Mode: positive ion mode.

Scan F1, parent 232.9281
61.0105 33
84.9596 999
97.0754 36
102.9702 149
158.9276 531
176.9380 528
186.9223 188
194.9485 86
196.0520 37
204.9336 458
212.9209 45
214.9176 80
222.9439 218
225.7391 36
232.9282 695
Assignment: Reads as inorganic or metal-containing ion. Estimated probability 0.80. RT 0.2 min.

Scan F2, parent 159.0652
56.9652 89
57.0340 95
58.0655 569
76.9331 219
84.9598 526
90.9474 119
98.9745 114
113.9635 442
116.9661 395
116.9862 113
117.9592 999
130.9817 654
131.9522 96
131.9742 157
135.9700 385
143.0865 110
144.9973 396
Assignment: Tentative composition C7H11O4+. The call may need more than this one scan. Some main peaks are unassigned, so the spectrum may be mixed. RT 0.3 min.

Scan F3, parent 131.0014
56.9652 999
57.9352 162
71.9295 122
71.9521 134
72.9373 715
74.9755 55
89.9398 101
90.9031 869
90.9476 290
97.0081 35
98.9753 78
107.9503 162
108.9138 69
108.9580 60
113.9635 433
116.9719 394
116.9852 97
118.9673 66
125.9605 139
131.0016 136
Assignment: Reads as inorganic or metal-containing ion. Estimated probability 0.80. RT 0.3 min.

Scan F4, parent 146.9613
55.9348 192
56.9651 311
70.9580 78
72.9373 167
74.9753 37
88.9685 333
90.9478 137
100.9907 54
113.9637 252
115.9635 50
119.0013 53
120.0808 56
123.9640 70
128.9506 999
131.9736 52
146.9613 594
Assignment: Reads as inorganic or metal-containing ion. Estimated probability 0.80. RT 0.3 min.

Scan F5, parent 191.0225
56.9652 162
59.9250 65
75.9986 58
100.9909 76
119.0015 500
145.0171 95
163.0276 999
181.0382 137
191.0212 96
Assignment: Likely calcium adduct ion: CaC5H11O5+. This scan alone may not settle the call. Estimated probability 0.92. RT 0.3 min.

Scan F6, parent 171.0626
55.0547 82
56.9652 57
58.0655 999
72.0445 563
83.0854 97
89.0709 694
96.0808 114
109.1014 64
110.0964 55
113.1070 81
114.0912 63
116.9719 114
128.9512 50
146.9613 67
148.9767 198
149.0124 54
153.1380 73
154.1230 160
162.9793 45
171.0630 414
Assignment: Tentative composition C6H12NaO4+. The call may need more than this one scan. RT 0.3 min.

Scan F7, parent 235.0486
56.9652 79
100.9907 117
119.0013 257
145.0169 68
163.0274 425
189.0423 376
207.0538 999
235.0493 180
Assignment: Reads as metal adduct ion. Estimated probability 0.90. RT 0.4 min.

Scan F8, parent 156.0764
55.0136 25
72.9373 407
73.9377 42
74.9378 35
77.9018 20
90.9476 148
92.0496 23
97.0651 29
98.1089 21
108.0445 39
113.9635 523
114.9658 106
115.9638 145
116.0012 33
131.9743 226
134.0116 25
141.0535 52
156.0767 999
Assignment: Likely formula C6H9N3O2 ([M+H]+, ion C6H10N3O2+). Some main peaks are unassigned, so the spectrum may be mixed. RT 3.6 min.

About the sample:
Mass spectrometer: Q Exactive
Sample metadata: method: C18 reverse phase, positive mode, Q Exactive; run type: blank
Project: ONR Primary - plasma
